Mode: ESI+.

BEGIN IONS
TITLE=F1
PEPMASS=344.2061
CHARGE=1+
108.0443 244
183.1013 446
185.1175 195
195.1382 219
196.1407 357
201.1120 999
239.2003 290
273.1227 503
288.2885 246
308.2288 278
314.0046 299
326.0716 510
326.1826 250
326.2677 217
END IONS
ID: Ion formula probably C17H30NO6+. RT = 552 s

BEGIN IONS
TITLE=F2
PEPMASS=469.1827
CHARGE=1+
133.0646 278 C9H9O+
169.0469 20 C6H10NaO4+
177.0882 66 C9H14NaO2+
261.1453 16 C14H22NaO3+
267.1559 14 C13H24NaO4+
275.1615 24 C15H24NaO3+
281.1718 22
319.1150 279 C15H20NaO6+
321.2033 25
365.2289 116
425.2865 19
451.1731 18 C24H28NaO7+ loss of H2O
452.1809 14
469.1829 999 C24H30NaO8+ (precursor)
END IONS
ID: Ion formula probably C24H30NaO8+. This scan alone may not settle the call. Estimated probability 0.79. RT = 549 s

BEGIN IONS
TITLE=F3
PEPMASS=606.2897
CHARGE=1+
95.0856 113 C7H11+
97.1011 73 C7H13+
109.1011 82 C8H13+
111.1170 31
113.0596 999 C6H9O2+
121.1012 53 C9H13+
123.1166 44 C9H15+
133.0645 53 C9H9O+
135.0802 114 C9H11O+
135.1166 33
173.0959 288 C12H13O+
191.1059 36
209.1169 379 C12H17O3+
265.2526 37
END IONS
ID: C31H44NO11+; most likely C31H40O11 as [M+NH4]+. No structure assigned. Class: Benzene and substituted derivatives. Estimated probability 0.80. RT = 547 s

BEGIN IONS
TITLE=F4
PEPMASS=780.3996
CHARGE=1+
101.0593 22
111.0438 121 C6H7O2+
129.0541 22
169.0855 152 C9H13O3+
187.0960 999 C9H15O4+
227.1272 181 C12H19O4+
245.1377 326 C12H21O5+
373.1844 612 C18H29O8+
413.2165 30
431.2257 98 C21H35O9+
501.2328 28
559.2736 132 C27H43O12+
745.3616 20
END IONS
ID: C36H62NO17+; most likely C36H58O17 as [M+NH4]+. No structure assigned. Estimated probability 0.75. RT = 539 s

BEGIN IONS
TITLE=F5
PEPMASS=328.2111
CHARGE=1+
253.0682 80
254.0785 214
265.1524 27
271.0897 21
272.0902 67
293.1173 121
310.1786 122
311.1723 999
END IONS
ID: Ion formula probably C17H30NO5+. This scan alone may not settle the call. RT = 541 s

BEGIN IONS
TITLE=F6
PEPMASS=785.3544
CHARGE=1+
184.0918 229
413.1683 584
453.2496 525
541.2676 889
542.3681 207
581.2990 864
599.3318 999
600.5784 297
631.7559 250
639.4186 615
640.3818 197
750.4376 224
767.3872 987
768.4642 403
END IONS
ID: The ion is C36H58NaO17+. This scan alone may not settle the call. RT = 542 s

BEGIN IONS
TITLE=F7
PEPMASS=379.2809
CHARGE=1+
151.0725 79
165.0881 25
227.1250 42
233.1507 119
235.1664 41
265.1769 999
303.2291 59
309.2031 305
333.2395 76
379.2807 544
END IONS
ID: Formula candidates: C21H40NaO4+ (score 0.22, explains 100%). RT = 551 s

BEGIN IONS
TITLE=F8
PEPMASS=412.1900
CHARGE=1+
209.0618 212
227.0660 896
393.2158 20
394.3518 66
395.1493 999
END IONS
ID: Ion formula probably C21H31ClNO5+. This scan alone may not settle the call. RT = 538 s

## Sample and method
Sample origin: Homo sapiens
Instrument: LTQ Orbitrap Velos
Preparation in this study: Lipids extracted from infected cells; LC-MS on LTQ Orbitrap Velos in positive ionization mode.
Treatment: icSARS-CoV delta ORF6 mutant infection
Strain: 2B4
Method: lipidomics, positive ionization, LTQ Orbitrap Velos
Dose: MOI 5
Material: cells
Time: 12 h post-infection
Dataset: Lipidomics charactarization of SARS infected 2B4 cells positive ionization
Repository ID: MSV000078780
